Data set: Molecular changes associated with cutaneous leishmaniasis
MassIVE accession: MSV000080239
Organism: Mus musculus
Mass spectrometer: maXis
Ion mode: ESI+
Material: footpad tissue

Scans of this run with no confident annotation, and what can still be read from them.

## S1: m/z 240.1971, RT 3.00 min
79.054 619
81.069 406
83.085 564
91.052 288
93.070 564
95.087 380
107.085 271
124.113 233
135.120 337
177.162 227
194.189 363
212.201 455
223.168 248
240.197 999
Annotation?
Ion formula probably C14H26NO2+. Estimated probability 0.84.
Annotated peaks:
240.197: C14H26NO2+ (precursor)
223.168: C14H23O2+ (loss of NH3)
212.201: C13H26NO+ (loss of CO)
194.189: C13H24N+ (loss of CH2O2)
177.162: C13H21+ (loss of CH5NO2)
124.113: C8H14N+
107.085: C8H11+
95.087: C7H11+
93.070: C7H9+
83.085: C6H11+
81.069: C6H9+
79.054: C6H7+

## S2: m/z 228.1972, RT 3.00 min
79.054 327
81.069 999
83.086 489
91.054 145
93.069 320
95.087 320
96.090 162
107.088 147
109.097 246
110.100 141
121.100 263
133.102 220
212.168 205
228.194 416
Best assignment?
Ion formula probably C13H26NO2+. Estimated probability 0.86.
Annotated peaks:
228.194: C13H26NO2+ (precursor)
133.102: C10H13+ (loss of C3H13NO2)
121.100: C9H13+
95.087: C7H11+
93.069: C7H9+
91.054: C7H7+
83.086: C6H11+
81.069: C6H9+
79.054: C6H7+

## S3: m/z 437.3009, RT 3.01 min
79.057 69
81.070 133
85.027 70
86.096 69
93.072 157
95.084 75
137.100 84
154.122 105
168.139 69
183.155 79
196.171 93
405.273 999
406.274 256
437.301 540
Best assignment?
Neutral losses: CH4O to 405.273. By mass alone: 86.096 C5H12N+. No formula scored well. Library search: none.

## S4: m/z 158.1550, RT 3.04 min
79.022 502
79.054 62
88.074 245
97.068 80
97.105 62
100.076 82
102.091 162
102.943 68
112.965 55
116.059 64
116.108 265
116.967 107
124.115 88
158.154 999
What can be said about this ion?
Composition C9H20NO+; not identified further. A better scan would help confirm this.

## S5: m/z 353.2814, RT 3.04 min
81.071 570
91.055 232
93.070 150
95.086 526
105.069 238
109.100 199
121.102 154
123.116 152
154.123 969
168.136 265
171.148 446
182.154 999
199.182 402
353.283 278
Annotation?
Tentative formulas, best first: C20H37N2O3+, score 0.52. The first would be C20H36N2O3 as [M+H]+. If C20H37N2O3+: fragments: 199.182 C11H23N2O+, 182.154 C11H20NO+, 171.148 C9H19N2O+, 154.123 C9H16NO+, 123.116 C9H15+, 121.102 C9H13+, 109.100 C8H13+, 105.069 C8H9+, 95.086 C7H11+, 93.070 C7H9+, 91.055 C7H7+, 81.071 C6H9+. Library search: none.

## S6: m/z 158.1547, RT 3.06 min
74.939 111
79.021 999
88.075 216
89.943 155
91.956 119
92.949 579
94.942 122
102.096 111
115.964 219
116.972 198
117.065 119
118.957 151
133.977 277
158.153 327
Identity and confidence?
Composition C9H20NO+; not identified further. A better scan would help confirm this. Much of the strong signal is not assigned to this ion.

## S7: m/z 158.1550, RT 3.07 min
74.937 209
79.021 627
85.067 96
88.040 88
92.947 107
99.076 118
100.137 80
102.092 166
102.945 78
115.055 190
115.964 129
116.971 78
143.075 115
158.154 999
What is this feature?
Composition C9H20NO+; not identified further. A better scan would help confirm this. Much of the strong signal is not assigned to this ion.

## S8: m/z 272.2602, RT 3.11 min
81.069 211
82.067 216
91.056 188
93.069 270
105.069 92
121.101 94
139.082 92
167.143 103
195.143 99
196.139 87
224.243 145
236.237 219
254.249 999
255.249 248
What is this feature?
Ion C16H34NO2+, likely [M+H]+ of C16H33NO2; structure open. Estimated probability 0.76.
Annotated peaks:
254.249: C16H32NO+ (loss of H2O)
236.237: C16H30N+ (loss of 2 H2O)
121.101: C9H13+
105.069: C8H9+
93.069: C7H9+
91.056: C7H7+
82.067: C5H8N+
81.069: C6H9+

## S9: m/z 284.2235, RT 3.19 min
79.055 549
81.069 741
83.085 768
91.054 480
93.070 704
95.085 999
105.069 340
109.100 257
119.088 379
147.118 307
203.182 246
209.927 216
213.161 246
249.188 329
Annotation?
Ion formula probably C16H30NO3+. Estimated probability 0.89.
Annotated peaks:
249.188: C16H25O2+ (loss of H2O + NH3)
203.182: C15H23+ (loss of CH7NO3)
147.118: C11H15+
109.100: C8H13+
105.069: C8H9+
95.085: C7H11+
93.070: C7H9+
91.054: C7H7+
83.085: C6H11+
81.069: C6H9+
79.055: C6H7+

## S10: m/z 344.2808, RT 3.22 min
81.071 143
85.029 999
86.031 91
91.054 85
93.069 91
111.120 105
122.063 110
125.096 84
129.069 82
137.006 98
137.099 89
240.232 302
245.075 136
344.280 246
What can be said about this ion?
Ion formula probably C19H38NO4+. Estimated probability 0.87.
Annotated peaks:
344.280: C19H38NO4+ (precursor)
240.232: C15H30NO+
129.069: C10H9+
125.096: C8H13O+
93.069: C7H9+
91.054: C7H7+
85.029: C4H5O2+
81.071: C6H9+

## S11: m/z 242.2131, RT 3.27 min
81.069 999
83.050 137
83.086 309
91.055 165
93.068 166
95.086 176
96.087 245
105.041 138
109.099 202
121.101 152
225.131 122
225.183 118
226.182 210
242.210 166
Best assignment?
Ion formula probably C14H28NO2+. Estimated probability 0.80.
Annotated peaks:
242.210: C14H28NO2+ (precursor)
226.182: C13H24NO2+ (loss of CH4)
121.101: C9H13+
95.086: C7H11+
91.055: C7H7+
83.086: C6H11+
83.050: C5H7O+
81.069: C6H9+

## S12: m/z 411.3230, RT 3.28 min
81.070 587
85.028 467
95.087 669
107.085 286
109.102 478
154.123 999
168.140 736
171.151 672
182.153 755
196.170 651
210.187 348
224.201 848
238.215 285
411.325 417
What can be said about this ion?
Ion formula probably C23H43N2O4+. This ion alone may not settle the call. Estimated probability 0.67.
Annotated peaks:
411.325: C23H43N2O4+ (precursor)
238.215: C15H28NO+
224.201: C14H26NO+
210.187: C13H24NO+
196.170: C12H22NO+
182.153: C11H20NO+
171.151: C9H19N2O+
168.140: C10H18NO+
154.123: C9H16NO+
109.102: C8H13+
107.085: C8H11+
95.087: C7H11+
85.028: C4H5O2+
81.070: C6H9+

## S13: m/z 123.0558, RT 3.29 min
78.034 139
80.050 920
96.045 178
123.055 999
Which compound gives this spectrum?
[M+H]+ of C6H6N2O, probably Nicotinamide, NC(=O)c1cccnc1. Class: Pyridines and derivatives. Estimated probability 0.90.
Annotated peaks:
123.055: C6H7N2O+ (precursor)
96.045: C5H6NO+ (loss of HCN)
80.050: C5H6N+ (loss of HNCO)
78.034: C5H4N+ (loss of CH3NO)
Chance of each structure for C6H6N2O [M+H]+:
Nicotinamide, NC(=O)c1cccnc1: 0.90
other: 0.10

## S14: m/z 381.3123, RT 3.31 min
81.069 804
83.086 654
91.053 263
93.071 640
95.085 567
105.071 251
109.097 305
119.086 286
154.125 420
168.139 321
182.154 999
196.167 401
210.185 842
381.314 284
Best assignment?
Ion formula probably C22H41N2O3+. A better scan would help confirm this. Estimated probability 0.71.
Annotated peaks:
381.314: C22H41N2O3+ (precursor)
210.185: C13H24NO+
182.154: C11H20NO+
168.139: C10H18NO+
119.086: C9H11+
105.071: C8H9+
95.085: C7H11+
93.071: C7H9+
91.053: C7H7+
83.086: C6H11+
81.069: C6H9+

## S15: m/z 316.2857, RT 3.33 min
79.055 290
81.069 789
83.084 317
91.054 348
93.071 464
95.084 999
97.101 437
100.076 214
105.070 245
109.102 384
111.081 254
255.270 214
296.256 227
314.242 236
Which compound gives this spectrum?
Ion formula probably C18H38NO3+. Estimated probability 0.69.
Annotated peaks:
255.270: C17H35O+ (loss of CH3NO2)
111.081: C7H11O+
109.102: C8H13+
105.070: C8H9+
100.076: C5H10NO+
97.101: C7H13+
95.084: C7H11+
93.071: C7H9+
91.054: C7H7+
83.084: C6H11+
81.069: C6H9+
79.055: C6H7+

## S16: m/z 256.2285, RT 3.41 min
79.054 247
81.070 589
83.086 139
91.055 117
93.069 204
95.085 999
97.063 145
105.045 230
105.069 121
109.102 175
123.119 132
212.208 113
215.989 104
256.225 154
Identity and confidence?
Ion formula probably C15H30NO2+. Estimated probability 0.84.
Annotated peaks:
256.225: C15H30NO2+ (precursor)
109.102: C8H13+
105.069: C8H9+
97.063: C6H9O+
95.085: C7H11+
93.069: C7H9+
91.055: C7H7+
83.086: C6H11+
81.070: C6H9+
79.054: C6H7+

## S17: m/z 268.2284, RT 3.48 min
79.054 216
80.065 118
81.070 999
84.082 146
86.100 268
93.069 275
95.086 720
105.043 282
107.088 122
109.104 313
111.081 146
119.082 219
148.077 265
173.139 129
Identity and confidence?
Ion formula probably C16H30NO2+. Estimated probability 0.87.
Annotated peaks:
111.081: C7H11O+
95.086: C7H11+
93.069: C7H9+
84.082: C5H10N+
81.070: C6H9+
79.054: C6H7+

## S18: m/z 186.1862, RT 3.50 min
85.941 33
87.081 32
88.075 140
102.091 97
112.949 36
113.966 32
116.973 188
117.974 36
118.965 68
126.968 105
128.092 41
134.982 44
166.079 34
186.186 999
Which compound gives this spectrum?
Composition C11H24NO+; not identified further. A better scan would help confirm this.

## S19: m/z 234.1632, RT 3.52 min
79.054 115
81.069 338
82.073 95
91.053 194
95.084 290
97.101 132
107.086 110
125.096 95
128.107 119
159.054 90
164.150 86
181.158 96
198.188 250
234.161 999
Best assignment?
[M+H]+ of C12H24ClNO; a weak lead is 12-chlorododecanamide, NC(=O)CCCCCCCCCCCCl or something close to it. A better scan would help confirm this. Estimated probability 0.60.
Annotated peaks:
234.161: C12H25ClNO+ (precursor)
198.188: C12H24NO+ (loss of HCl)
128.107: C7H14NO+
125.096: C8H13O+
107.086: C8H11+
97.101: C7H13+
95.084: C7H11+
81.069: C6H9+
79.054: C6H7+
Chance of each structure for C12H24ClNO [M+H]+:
12-chlorododecanamide, NC(=O)CCCCCCCCCCCCl: 0.60
other: 0.40

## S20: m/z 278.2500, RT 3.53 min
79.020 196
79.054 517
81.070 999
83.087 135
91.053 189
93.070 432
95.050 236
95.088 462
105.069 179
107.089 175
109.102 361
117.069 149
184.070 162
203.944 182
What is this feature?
Ion formula probably C18H32NO+.

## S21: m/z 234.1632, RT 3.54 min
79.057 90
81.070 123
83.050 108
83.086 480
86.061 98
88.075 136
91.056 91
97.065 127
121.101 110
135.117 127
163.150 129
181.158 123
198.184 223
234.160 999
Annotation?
[M+H]+ of C12H24ClNO; a weak lead is 12-chlorododecanamide, NC(=O)CCCCCCCCCCCCl or something close to it. A better scan would help confirm this. Estimated probability 0.61.
Annotated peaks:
234.160: C12H25ClNO+ (precursor)
198.184: C12H24NO+ (loss of HCl)
121.101: C9H13+
97.065: C6H9O+
88.075: C4H10NO+
86.061: C4H8NO+
83.086: C6H11+
83.050: C5H7O+
81.070: C6H9+
Chance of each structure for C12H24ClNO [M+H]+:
12-chlorododecanamide, NC(=O)CCCCCCCCCCCCl: 0.61
other: 0.39

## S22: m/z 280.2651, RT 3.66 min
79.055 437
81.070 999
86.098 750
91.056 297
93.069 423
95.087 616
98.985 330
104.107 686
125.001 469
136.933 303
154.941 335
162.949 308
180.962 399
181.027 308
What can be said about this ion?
A weak lead: FA 18:2 amide, C18H33NO, [M+H]+. Much of the strong signal is not assigned to this ion.

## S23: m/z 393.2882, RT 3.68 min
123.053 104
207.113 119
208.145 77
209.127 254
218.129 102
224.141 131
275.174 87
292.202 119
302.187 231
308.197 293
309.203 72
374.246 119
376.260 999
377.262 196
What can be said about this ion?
Tentatively CC(C)(C)C(=O)Nc1cc(NC(=O)C(C)(C)C)cc(NC(=O)C(C)(C)C)c1 (C21H33N3O3, [M+NH4]+). Class: Benzene and substituted derivatives. A better scan would help confirm this. Estimated probability 0.58.
Annotated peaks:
376.260: C21H34N3O3+ (loss of NH3)
308.197: C16H26N3O3+ (loss of C5H11N)
292.202: C16H26N3O2+
275.174: C16H23N2O2+
224.141: C11H18N3O2+
218.129: C12H16N3O+
209.127: C11H17N2O2+
208.145: C11H18N3O+
207.113: C11H15N2O2+
Chance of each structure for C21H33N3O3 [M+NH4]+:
CC(C)(C)C(=O)Nc1cc(NC(=O)C(C)(C)C)cc(NC(=O)C(C)(C)C)c1: 0.58
N-[3,5-bis(2-methylbutanoylamino)phenyl]-2-methylbutanamide, CCC(C)C(=O)Nc1cc(NC(=O)C(C)CC)cc(NC(=O)C(C)CC)c1: 0.04
other: 0.38

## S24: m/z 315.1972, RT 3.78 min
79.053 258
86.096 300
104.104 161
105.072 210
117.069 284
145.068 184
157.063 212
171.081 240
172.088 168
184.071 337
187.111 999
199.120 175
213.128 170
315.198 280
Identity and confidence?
By mass alone: 86.096 C5H12N+. No formula scored well. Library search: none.

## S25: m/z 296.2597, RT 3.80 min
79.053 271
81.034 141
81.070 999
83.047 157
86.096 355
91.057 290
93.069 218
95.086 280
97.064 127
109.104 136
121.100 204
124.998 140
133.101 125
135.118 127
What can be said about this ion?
Ion formula probably C18H34NO2+. Estimated probability 0.87.
Annotated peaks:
135.118: C10H15+
133.101: C10H13+
121.100: C9H13+
97.064: C6H9O+
95.086: C7H11+
93.069: C7H9+
86.096: C5H12N+
81.070: C6H9+
81.034: C5H5O+
79.053: C6H7+

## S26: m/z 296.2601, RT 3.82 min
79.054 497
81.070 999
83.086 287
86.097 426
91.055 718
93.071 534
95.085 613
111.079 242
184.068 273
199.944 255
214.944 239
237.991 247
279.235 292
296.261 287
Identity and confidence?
Ion formula probably C18H34NO2+. Estimated probability 0.87.
Annotated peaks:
296.261: C18H34NO2+ (precursor)
279.235: C18H31O2+ (loss of NH3)
111.079: C7H11O+
95.085: C7H11+
93.071: C7H9+
91.055: C7H7+
83.086: C6H11+
81.070: C6H9+
79.054: C6H7+

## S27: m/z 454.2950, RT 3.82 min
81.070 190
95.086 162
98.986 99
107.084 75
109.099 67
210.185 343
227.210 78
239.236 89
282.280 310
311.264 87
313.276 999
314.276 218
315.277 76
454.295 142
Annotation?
Ion formula probably C21H45NO7P+. Class: Glycerophospholipids. Estimated probability 0.84.
Annotated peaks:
454.295: C21H45NO7P+ (precursor)
313.276: C19H37O3+
282.280: C18H36NO+
239.236: C16H31O+
210.185: C13H24NO+
107.084: C8H11+
98.986: H4O4P+
95.086: C7H11+
81.070: C6H9+

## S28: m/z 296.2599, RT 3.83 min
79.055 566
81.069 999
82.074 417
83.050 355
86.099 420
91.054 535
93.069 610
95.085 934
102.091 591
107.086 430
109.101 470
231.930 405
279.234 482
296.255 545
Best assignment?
Neutral losses: NH3 to 279.234. Tentative formulas, best first: C18H34NO2+, score 0.60. If C18H34NO2+: peaks explained: 279.234 C18H31O2+, 109.101 C8H13+, 107.086 C8H11+, 102.091 C5H12NO+, 95.085 C7H11+, 93.069 C7H9+, 91.054 C7H7+, 83.050 C5H7O+, 81.069 C6H9+, 79.055 C6H7+. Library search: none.

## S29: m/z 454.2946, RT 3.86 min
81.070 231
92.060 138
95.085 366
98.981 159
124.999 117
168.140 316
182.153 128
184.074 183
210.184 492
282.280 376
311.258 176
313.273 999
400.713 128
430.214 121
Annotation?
Ion formula probably C21H45NO7P+. Estimated probability 0.58.
Annotated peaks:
313.273: C19H37O3+
311.258: C19H35O3+
282.280: C18H36NO+
210.184: C13H24NO+
184.074: C5H15NO4P+
182.153: C11H20NO+
168.140: C10H18NO+
124.999: C2H6O4P+
95.085: C7H11+
81.070: C6H9+
